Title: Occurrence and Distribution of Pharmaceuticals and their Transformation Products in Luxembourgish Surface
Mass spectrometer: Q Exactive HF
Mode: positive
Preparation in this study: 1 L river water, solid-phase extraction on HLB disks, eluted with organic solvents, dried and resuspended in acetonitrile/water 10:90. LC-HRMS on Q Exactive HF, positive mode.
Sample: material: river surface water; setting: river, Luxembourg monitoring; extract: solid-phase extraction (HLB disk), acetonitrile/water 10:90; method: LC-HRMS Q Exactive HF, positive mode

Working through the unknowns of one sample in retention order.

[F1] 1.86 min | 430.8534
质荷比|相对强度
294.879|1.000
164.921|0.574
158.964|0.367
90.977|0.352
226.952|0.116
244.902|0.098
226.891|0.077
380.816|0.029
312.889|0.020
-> Reads as inorganic or metal-containing ion.

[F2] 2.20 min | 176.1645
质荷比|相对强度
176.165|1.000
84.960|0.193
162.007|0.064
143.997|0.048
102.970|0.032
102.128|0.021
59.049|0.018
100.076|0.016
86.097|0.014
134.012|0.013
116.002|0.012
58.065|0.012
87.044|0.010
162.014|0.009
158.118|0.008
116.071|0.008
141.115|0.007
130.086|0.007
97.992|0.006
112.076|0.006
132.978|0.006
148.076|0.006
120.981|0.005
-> Best ion formula, uncertain: C9H22NO2+. This ion alone may not settle the call.

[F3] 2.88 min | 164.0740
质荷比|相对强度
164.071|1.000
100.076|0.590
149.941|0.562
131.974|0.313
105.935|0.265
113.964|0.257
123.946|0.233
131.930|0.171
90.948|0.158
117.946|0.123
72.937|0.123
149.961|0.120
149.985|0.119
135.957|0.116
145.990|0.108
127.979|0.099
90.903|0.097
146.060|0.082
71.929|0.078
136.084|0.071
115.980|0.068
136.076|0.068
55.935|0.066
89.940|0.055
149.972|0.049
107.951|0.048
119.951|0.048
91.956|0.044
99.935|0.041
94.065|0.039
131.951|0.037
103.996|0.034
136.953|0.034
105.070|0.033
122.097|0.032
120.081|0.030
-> Best ion formula, uncertain: C6H14NO2S+.
